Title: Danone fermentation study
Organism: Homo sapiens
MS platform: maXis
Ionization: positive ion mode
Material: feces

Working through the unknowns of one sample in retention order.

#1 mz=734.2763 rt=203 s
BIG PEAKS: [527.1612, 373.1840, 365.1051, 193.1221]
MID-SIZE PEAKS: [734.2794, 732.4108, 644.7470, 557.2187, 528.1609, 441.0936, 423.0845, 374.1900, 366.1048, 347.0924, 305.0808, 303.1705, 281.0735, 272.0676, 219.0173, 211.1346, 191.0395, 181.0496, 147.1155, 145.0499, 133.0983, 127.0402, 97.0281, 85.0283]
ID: Fragments with one fitting formula: 145.0499 C6H9O4+, 85.0283 C4H5O2+.

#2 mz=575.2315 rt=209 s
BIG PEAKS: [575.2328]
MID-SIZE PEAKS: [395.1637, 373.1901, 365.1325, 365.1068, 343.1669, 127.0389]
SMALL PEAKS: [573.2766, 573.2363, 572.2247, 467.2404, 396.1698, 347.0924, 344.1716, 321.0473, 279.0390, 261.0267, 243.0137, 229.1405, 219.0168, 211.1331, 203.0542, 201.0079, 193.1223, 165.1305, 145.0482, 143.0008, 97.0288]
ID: Composition C24H40NaO14+; not identified further. A better scan would help confirm this.

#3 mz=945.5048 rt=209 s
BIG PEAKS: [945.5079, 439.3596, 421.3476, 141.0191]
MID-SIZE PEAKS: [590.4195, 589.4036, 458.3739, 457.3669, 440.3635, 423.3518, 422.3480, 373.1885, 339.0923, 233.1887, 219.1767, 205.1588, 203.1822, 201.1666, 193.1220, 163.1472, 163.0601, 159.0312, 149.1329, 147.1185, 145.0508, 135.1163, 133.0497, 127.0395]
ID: Composition C47H77O19+; not identified further.
